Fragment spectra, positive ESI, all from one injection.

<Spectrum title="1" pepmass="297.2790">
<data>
  <p mz="109.0995" intensity="71"/>
  <p mz="135.1173" intensity="84" label="C10H15+"/>
  <p mz="149.1341" intensity="63" label="C11H17+"/>
  <p mz="163.1458" intensity="71"/>
  <p mz="167.1446" intensity="68" label="C11H19O+"/>
  <p mz="239.2359" intensity="128" label="C16H31O+ (C3H6O lost)"/>
  <p mz="245.2240" intensity="126"/>
  <p mz="247.2417" intensity="242" label="C18H31+ (CH6O2 lost)"/>
  <p mz="257.2490" intensity="999" label="C16H33O2+ (C3H4 lost)"/>
  <p mz="258.2493" intensity="147"/>
  <p mz="263.2389" intensity="157" label="C18H31O+ (CH6O lost)"/>
  <p mz="264.2432" intensity="64"/>
  <p mz="265.2495" intensity="84"/>
  <p mz="275.2567" intensity="221"/>
</data>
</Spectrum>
Tentatively the lipid FA 18:1 methyl ester (C19H36O2, [M+H]+). (p = 0.63). RT 10.0 min.

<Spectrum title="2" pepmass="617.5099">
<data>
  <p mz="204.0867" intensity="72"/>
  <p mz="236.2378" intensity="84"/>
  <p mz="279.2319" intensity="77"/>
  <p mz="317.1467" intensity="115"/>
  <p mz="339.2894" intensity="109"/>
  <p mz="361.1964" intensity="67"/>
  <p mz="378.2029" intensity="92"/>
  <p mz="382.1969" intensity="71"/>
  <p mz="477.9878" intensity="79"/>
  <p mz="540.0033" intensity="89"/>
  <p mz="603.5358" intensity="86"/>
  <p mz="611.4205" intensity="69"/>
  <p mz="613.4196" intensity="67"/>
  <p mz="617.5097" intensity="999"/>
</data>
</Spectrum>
Ion formula probably C37H70NaO5+. This scan alone may not settle the call. RT 10.0 min.

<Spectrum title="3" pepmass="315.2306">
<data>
  <p mz="95.0865" intensity="33" label="C7H11+"/>
  <p mz="107.0869" intensity="47" label="C8H11+"/>
  <p mz="147.1120" intensity="34"/>
  <p mz="161.1287" intensity="51"/>
  <p mz="165.1622" intensity="49"/>
  <p mz="189.1620" intensity="48"/>
  <p mz="239.2354" intensity="43" label="C16H31O+ (C3HNaO lost)"/>
  <p mz="245.2271" intensity="122" label="C18H29+ (CH3NaO2 lost)"/>
  <p mz="247.2385" intensity="40"/>
  <p mz="263.2366" intensity="89"/>
  <p mz="264.2390" intensity="71"/>
  <p mz="265.2502" intensity="62"/>
  <p mz="313.2764" intensity="63"/>
  <p mz="315.2294" intensity="999" label="precursor"/>
</data>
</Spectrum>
Tentatively the lipid FA 18:3 methyl ester (C19H32O2, [M+Na]+). This ion alone may not settle the call. (p = 0.52). RT 10.3 min.

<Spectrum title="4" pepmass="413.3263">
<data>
  <p mz="109.0998" intensity="54"/>
  <p mz="117.0547" intensity="263" label="C5H9O3+"/>
  <p mz="123.1190" intensity="44"/>
  <p mz="161.1342" intensity="45" label="C12H17+"/>
  <p mz="163.1485" intensity="45" label="C12H19+"/>
  <p mz="189.1645" intensity="48" label="C14H21+"/>
  <p mz="245.2248" intensity="53"/>
  <p mz="263.2380" intensity="116" label="C18H31O+"/>
  <p mz="337.2738" intensity="341" label="C21H37O3+ (C3H8O2 lost)"/>
  <p mz="338.2787" intensity="108"/>
  <p mz="379.2839" intensity="999" label="C23H39O4+ (CH6O lost)"/>
  <p mz="380.2886" intensity="303"/>
  <p mz="381.2863" intensity="43"/>
  <p mz="413.3219" intensity="48"/>
</data>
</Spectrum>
Ion formula probably C24H45O5+. RT 9.7 min.

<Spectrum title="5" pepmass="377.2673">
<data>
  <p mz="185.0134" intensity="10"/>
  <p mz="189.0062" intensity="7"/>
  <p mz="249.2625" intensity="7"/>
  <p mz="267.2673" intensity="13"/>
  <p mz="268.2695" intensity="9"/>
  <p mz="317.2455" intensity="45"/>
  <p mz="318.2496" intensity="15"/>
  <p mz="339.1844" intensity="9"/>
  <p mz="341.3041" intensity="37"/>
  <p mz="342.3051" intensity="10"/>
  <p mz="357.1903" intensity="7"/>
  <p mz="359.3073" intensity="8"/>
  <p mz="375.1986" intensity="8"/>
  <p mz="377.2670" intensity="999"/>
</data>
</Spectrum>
Ion formula probably C21H38NaO4+. RT 10.1 min.

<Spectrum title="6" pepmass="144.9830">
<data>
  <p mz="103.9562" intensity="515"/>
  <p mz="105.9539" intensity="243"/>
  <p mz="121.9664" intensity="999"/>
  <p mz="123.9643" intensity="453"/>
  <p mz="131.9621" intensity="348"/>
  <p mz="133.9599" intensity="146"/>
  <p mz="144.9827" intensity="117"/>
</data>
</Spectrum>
Likely inorganic or metal-containing ion. (p = 0.80). RT 10.4 min.

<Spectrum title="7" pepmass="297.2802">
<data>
  <p mz="107.0861" intensity="133" label="C8H11+"/>
  <p mz="121.1019" intensity="170" label="C9H13+"/>
  <p mz="135.1171" intensity="254" label="C10H15+"/>
  <p mz="139.1125" intensity="77" label="C9H15O+"/>
  <p mz="149.1326" intensity="244" label="C11H17+"/>
  <p mz="153.1275" intensity="99" label="C10H17O+"/>
  <p mz="163.1482" intensity="155" label="C12H19+"/>
  <p mz="167.1437" intensity="80" label="C11H19O+"/>
  <p mz="177.1643" intensity="117"/>
  <p mz="247.2431" intensity="999" label="C18H31+ (CH6O2 lost)"/>
  <p mz="248.2457" intensity="195"/>
  <p mz="265.2537" intensity="714" label="C18H33O+ (CH4O lost)"/>
  <p mz="266.2561" intensity="129"/>
  <p mz="297.2790" intensity="191" label="precursor"/>
</data>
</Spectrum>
Likely formula C19H36O2 ([M+H]+, ion C19H37O2+). Class: Fatty Acyls. (p = 0.96). RT 9.5 min.

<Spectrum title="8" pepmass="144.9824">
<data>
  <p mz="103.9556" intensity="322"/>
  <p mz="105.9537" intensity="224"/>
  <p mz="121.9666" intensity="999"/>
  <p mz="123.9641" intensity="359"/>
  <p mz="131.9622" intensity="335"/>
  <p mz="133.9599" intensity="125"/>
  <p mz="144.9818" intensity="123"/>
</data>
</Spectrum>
Likely inorganic or metal-containing ion. (p = 0.80). RT 10.5 min.

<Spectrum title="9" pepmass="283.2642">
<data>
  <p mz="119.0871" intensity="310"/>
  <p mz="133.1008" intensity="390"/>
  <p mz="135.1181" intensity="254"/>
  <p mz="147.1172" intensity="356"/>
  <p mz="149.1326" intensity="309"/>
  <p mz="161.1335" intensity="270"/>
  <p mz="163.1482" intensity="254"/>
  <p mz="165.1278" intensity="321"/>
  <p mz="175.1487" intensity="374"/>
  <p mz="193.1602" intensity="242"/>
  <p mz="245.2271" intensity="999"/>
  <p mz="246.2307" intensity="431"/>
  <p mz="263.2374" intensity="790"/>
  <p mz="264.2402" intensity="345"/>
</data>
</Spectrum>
Composition C18H35O2+; not identified further. RT 9.5 min.

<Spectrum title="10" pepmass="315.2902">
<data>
  <p mz="109.1013" intensity="154" label="C8H13+"/>
  <p mz="135.1190" intensity="219"/>
  <p mz="149.1327" intensity="440" label="C11H17+"/>
  <p mz="163.1475" intensity="169" label="C12H19+"/>
  <p mz="165.1640" intensity="155" label="C12H21+"/>
  <p mz="167.1430" intensity="174" label="C11H19O+"/>
  <p mz="177.1647" intensity="162"/>
  <p mz="245.2239" intensity="178"/>
  <p mz="247.2426" intensity="950" label="C18H31+ (CH8O3 lost)"/>
  <p mz="248.2437" intensity="168"/>
  <p mz="264.2420" intensity="157"/>
  <p mz="265.2527" intensity="999" label="C18H33O+ (CH6O2 lost)"/>
  <p mz="266.2587" intensity="268"/>
  <p mz="297.2800" intensity="520" label="C19H37O2+ (H2O lost)"/>
</data>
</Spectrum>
[M+H]+ of C19H38O3; a weak lead is methyl 11-hydroxyoctadecanoate, CCCCCCCC(O)CCCCCCCCCC(=O)OC or something close to it. Class: Fatty Acyls. (p = 0.52). RT 9.5 min.
Ranked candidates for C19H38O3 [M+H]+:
methyl 10-hydroxyoctadecanoate, CCCCCCCCC(O)CCCCCCCCC(=O)OC, p=15%
methyl 11-hydroxyoctadecanoate, CCCCCCCC(O)CCCCCCCCCC(=O)OC, p=11%
Methyl 12-hydroxyoctadecanoate, CCCCCCC(O)CCCCCCCCCCC(=O)OC, p=9%
methyl 13-hydroxyoctadecanoate, CCCCCC(O)CCCCCCCCCCCC(=O)OC, p=9%
methyl (9R)-9-hydroxyoctadecanoate, CCCCCCCCCC(O)CCCCCCCC(=O)OC, p=9%
other, p=47%

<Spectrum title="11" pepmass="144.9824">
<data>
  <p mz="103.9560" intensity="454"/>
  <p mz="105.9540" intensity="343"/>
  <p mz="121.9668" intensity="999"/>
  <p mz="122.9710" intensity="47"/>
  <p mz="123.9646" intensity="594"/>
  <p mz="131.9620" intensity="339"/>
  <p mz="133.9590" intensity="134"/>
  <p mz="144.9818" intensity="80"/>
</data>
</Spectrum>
Likely inorganic or metal-containing ion. (p = 0.80). RT 10.3 min.

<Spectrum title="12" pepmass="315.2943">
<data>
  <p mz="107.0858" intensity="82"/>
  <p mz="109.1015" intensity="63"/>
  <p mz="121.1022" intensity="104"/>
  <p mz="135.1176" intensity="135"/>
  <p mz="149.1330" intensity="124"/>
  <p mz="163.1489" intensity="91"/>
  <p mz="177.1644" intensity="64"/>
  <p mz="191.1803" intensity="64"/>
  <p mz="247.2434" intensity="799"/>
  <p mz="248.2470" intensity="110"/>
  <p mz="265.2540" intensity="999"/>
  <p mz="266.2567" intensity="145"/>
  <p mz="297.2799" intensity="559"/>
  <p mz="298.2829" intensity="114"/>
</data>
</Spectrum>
Small ions: 109.1015 C8H13+, 107.0858 C8H11+. No confident formula. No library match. RT 9.6 min.

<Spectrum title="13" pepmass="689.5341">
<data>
  <p mz="111.1192" intensity="80"/>
  <p mz="133.0983" intensity="113"/>
  <p mz="147.1152" intensity="79"/>
  <p mz="161.1333" intensity="94" label="C12H17+"/>
  <p mz="245.1551" intensity="87" label="C16H21O2+"/>
  <p mz="281.2484" intensity="72" label="C18H33O2+"/>
  <p mz="299.2560" intensity="140" label="C18H35O3+"/>
  <p mz="300.2605" intensity="76"/>
  <p mz="337.2509" intensity="84" label="C24H33O+"/>
  <p mz="355.2641" intensity="999" label="C24H35O2+"/>
  <p mz="356.2658" intensity="281"/>
  <p mz="373.2743" intensity="234" label="C24H37O3+"/>
  <p mz="635.5060" intensity="95" label="C42H67O4+ (3 H2O lost)"/>
  <p mz="653.5173" intensity="73" label="C42H69O5+ (2 H2O lost)"/>
</data>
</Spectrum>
Likely formula C42H72O7 ([M+H]+, ion C42H73O7+). Class: Steroids and steroid derivatives. (p = 0.76). RT 10.3 min.
Ranked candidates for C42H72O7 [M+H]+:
CCCCCCC(O)CC=CCCCCCCCC(=O)OC1CCC2(C)C(C1)CC(O)C1C2CC(O)C2(C)C(C(C)CCC(=O)O)CCC12 (in silico), p=11%
other, p=89%

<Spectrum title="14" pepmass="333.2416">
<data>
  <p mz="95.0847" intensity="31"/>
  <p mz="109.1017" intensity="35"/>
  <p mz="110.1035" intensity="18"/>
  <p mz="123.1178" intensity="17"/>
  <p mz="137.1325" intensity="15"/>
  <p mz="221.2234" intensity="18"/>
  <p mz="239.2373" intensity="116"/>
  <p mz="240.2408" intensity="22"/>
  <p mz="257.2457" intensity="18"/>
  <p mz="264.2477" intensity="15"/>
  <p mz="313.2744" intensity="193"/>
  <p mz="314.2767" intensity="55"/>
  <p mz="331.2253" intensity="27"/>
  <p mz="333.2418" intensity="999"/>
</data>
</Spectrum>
Composition C19H34NaO3+; not identified further. This ion alone may not settle the call. RT 9.3 min.

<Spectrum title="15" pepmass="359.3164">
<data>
  <p mz="95.0851" intensity="69" label="C7H11+"/>
  <p mz="109.1010" intensity="93" label="C8H13+"/>
  <p mz="123.1173" intensity="40" label="C9H15+"/>
  <p mz="137.1326" intensity="44" label="C10H17+"/>
  <p mz="249.2570" intensity="72" label="C18H33+"/>
  <p mz="267.2686" intensity="607" label="C18H35O+ (C3H8O3 lost)"/>
  <p mz="268.2715" intensity="103"/>
  <p mz="285.2780" intensity="128" label="C18H37O2+ (C3H6O2 lost)"/>
  <p mz="341.3056" intensity="999" label="C21H41O3+ (H2O lost)"/>
  <p mz="342.3087" intensity="206"/>
</data>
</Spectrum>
Probably MG 18:0, C21H42O4, as [M+H]+. (p = 0.75). RT 10.1 min.

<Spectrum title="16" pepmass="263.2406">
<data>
  <p mz="95.0861" intensity="130" label="C7H11+"/>
  <p mz="105.0696" intensity="67" label="C8H9+"/>
  <p mz="109.1022" intensity="142" label="C8H13+"/>
  <p mz="121.1009" intensity="86" label="C9H13+"/>
  <p mz="123.1175" intensity="83" label="C9H15+"/>
  <p mz="133.1015" intensity="80" label="C10H13+"/>
  <p mz="151.1485" intensity="77" label="C11H19+"/>
  <p mz="161.1324" intensity="98" label="C12H17+"/>
  <p mz="163.1490" intensity="76" label="C12H19+"/>
  <p mz="165.1633" intensity="92" label="C12H21+ (C6H10O lost)"/>
  <p mz="175.1497" intensity="79" label="C13H19+ (C5H12O lost)"/>
  <p mz="245.2270" intensity="429" label="C18H29+ (H2O lost)"/>
  <p mz="246.2298" intensity="99"/>
  <p mz="263.2383" intensity="999" label="precursor"/>
</data>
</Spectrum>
Probably FA 18:2, C18H32O2, as [M+H-H2O]+. (p = 0.71). RT 8.8 min.

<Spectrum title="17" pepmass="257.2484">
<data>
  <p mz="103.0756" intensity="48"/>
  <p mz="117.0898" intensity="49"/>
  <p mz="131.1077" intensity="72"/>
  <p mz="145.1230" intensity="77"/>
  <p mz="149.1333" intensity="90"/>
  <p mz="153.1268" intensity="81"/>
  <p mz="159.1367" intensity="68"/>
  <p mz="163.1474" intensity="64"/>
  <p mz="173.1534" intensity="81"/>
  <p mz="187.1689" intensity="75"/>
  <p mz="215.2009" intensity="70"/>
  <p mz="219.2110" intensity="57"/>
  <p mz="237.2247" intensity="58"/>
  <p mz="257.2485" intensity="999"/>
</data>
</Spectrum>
Composition C16H33O2+; not identified further. RT 9.9 min.

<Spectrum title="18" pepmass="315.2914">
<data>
  <p mz="107.0856" intensity="62" label="C8H11+"/>
  <p mz="121.1010" intensity="99" label="C9H13+"/>
  <p mz="135.1171" intensity="159" label="C10H15+"/>
  <p mz="149.1327" intensity="135" label="C11H17+"/>
  <p mz="163.1487" intensity="95" label="C12H19+"/>
  <p mz="167.1424" intensity="80" label="C11H19O+"/>
  <p mz="171.1390" intensity="57" label="C10H19O2+"/>
  <p mz="191.1794" intensity="92"/>
  <p mz="247.2433" intensity="726" label="C18H31+ (CH8O3 lost)"/>
  <p mz="248.2462" intensity="156"/>
  <p mz="265.2537" intensity="999" label="C18H33O+ (CH6O2 lost)"/>
  <p mz="266.2565" intensity="246"/>
  <p mz="297.2799" intensity="545" label="C19H37O2+ (H2O lost)"/>
  <p mz="298.2826" intensity="112"/>
</data>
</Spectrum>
[M+H]+ of C19H38O3; a weak lead is methyl 11-hydroxyoctadecanoate, CCCCCCCC(O)CCCCCCCCCC(=O)OC or something close to it. (p = 0.53). RT 9.5 min.
Ranked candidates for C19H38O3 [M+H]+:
methyl 10-hydroxyoctadecanoate, CCCCCCCCC(O)CCCCCCCCC(=O)OC, p=15%
methyl 11-hydroxyoctadecanoate, CCCCCCCC(O)CCCCCCCCCC(=O)OC, p=11%
Methyl 12-hydroxyoctadecanoate, CCCCCCC(O)CCCCCCCCCCC(=O)OC, p=9%
methyl 13-hydroxyoctadecanoate, CCCCCC(O)CCCCCCCCCCCC(=O)OC, p=9%
methyl (9R)-9-hydroxyoctadecanoate, CCCCCCCCCC(O)CCCCCCCC(=O)OC, p=9%
other, p=47%

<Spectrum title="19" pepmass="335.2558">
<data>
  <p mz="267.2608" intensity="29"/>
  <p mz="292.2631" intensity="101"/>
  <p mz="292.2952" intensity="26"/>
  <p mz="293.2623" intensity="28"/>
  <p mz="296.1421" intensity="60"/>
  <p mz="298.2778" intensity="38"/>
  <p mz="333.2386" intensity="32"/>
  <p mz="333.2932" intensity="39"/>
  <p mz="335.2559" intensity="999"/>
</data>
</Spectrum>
Ion formula probably C19H36NaO3+. This ion alone may not settle the call. RT 10.0 min.

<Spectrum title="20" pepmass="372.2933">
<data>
  <p mz="109.1035" intensity="84"/>
  <p mz="121.1001" intensity="137" label="C9H13+"/>
  <p mz="135.1166" intensity="105" label="C10H15+"/>
  <p mz="149.1326" intensity="62" label="C11H17+"/>
  <p mz="247.2432" intensity="297" label="C18H31+"/>
  <p mz="248.2451" intensity="75"/>
  <p mz="265.2539" intensity="999" label="C18H33O+"/>
  <p mz="266.2550" intensity="185"/>
  <p mz="283.2644" intensity="165" label="C18H35O2+ (C3H7NS lost)"/>
  <p mz="339.2896" intensity="698"/>
  <p mz="340.2937" intensity="113"/>
  <p mz="357.2993" intensity="226"/>
  <p mz="358.3016" intensity="49"/>
  <p mz="372.2910" intensity="101" label="precursor"/>
</data>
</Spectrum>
Ion formula probably C21H42NO2S+. This scan alone may not settle the call. (p = 0.70). RT 9.4 min.

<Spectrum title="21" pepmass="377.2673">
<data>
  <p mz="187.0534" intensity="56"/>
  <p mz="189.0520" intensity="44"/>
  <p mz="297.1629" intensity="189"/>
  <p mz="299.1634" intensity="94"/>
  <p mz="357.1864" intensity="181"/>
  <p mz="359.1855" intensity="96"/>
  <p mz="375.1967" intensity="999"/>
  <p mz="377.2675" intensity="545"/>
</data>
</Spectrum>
Ion formula probably C21H38NaO4+. This ion alone may not settle the call. Some main peaks are unassigned, so the spectrum may be mixed. RT 8.9 min.

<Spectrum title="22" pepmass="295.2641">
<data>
  <p mz="109.1016" intensity="220" label="C8H13+"/>
  <p mz="133.1017" intensity="228" label="C10H13+"/>
  <p mz="135.1156" intensity="268"/>
  <p mz="147.1168" intensity="199" label="C11H15+"/>
  <p mz="149.1331" intensity="230" label="C11H17+"/>
  <p mz="163.1486" intensity="241" label="C12H19+"/>
  <p mz="165.1290" intensity="322" label="C11H17O+"/>
  <p mz="167.1409" intensity="245"/>
  <p mz="221.2234" intensity="175"/>
  <p mz="245.2262" intensity="889" label="C18H29+ (CH6O2 lost)"/>
  <p mz="247.2435" intensity="410" label="C18H31+ (CH4O2 lost)"/>
  <p mz="263.2375" intensity="999" label="C18H31O+ (CH4O lost)"/>
  <p mz="264.2392" intensity="249"/>
  <p mz="265.2506" intensity="460"/>
</data>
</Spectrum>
Composition C19H35O2+; not identified further. Class: Fatty Acyls. (p = 1.00). RT 10.2 min.

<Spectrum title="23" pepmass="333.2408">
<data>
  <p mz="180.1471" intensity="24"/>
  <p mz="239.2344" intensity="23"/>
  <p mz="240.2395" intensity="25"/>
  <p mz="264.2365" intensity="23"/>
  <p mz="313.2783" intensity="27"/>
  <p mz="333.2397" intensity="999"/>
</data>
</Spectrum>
Composition C19H34NaO3+; not identified further. This ion alone may not settle the call. RT 9.4 min.

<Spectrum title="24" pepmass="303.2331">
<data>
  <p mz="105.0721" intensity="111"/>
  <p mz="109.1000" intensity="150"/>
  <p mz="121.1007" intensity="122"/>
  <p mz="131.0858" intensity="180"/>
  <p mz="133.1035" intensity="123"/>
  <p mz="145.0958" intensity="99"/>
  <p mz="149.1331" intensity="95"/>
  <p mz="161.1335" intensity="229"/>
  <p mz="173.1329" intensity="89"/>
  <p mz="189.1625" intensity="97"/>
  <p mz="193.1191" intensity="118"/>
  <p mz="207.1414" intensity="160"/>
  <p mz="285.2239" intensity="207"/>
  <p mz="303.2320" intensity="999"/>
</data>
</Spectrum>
Composition C20H31O2+; not identified further. RT 8.8 min.

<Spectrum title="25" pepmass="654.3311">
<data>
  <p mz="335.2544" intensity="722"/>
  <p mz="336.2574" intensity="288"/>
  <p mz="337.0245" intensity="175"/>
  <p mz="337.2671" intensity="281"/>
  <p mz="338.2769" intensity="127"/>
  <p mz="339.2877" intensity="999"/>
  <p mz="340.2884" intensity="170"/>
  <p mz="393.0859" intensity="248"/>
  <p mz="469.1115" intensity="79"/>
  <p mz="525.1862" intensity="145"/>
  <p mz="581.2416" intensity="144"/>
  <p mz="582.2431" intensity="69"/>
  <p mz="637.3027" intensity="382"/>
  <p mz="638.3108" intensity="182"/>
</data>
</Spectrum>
Losses from the precursor: NH3 to 637.3027. No confident formula. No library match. RT 9.8 min.

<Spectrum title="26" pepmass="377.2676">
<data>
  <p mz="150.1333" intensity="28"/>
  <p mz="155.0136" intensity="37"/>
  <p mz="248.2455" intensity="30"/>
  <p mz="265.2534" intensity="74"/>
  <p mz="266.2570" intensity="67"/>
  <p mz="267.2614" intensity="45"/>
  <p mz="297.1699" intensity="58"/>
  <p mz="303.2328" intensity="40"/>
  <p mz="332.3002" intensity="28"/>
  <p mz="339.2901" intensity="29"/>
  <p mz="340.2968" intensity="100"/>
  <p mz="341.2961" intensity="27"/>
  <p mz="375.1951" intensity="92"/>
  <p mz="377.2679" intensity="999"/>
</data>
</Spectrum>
Ion formula probably C21H38NaO4+. This scan alone may not settle the call. RT 9.3 min.

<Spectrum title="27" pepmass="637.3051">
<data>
  <p mz="147.1159" intensity="70" label="C11H15+"/>
  <p mz="239.0461" intensity="45"/>
  <p mz="337.0240" intensity="416"/>
  <p mz="338.0302" intensity="51"/>
  <p mz="339.2910" intensity="30" label="C21H39O3+"/>
  <p mz="355.0370" intensity="28"/>
  <p mz="393.0872" intensity="275" label="C15H23O8P2+"/>
  <p mz="394.0902" intensity="50"/>
  <p mz="469.1180" intensity="70" label="C21H27O8P2+"/>
  <p mz="525.1792" intensity="146" label="C25H35O8P2+"/>
  <p mz="526.1837" intensity="42"/>
  <p mz="581.2420" intensity="264" label="C29H43O8P2+ (C4H8 lost)"/>
  <p mz="582.2449" intensity="87"/>
  <p mz="637.3046" intensity="999" label="precursor"/>
</data>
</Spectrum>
Ion formula probably C33H51O8P2+. (p = 0.58). RT 9.8 min.

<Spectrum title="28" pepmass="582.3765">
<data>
  <p mz="106.0497" intensity="91" label="C3H8NO3+"/>
  <p mz="155.0090" intensity="180"/>
  <p mz="173.0219" intensity="83" label="C3H10O6P+"/>
  <p mz="242.2862" intensity="128" label="C16H36N+"/>
  <p mz="260.0526" intensity="111" label="C6H15NO8P+"/>
  <p mz="397.3684" intensity="999" label="C25H49O3+"/>
  <p mz="398.3730" intensity="285"/>
  <p mz="410.3669" intensity="159"/>
  <p mz="411.3770" intensity="119"/>
  <p mz="477.3342" intensity="370" label="C25H50O6P+"/>
  <p mz="478.3394" intensity="173"/>
  <p mz="564.3636" intensity="241" label="C28H55NO8P+ (H2O lost)"/>
  <p mz="565.3712" intensity="163"/>
  <p mz="582.3762" intensity="280" label="precursor"/>
</data>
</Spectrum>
Tentatively the lipid LPS 22:0 (C28H56NO9P, [M+H]+). (p = 0.64). RT 9.8 min.

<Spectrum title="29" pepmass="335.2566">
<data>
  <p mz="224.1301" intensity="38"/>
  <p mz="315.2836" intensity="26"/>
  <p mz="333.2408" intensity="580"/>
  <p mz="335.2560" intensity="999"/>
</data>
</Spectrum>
Ion formula probably C19H36NaO3+. This ion alone may not settle the call. RT 9.2 min.

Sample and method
Sample origin: Homo sapiens
Instrument: maXis
Study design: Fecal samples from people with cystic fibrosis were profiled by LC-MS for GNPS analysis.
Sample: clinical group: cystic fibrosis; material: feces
Title: CF Fecal study
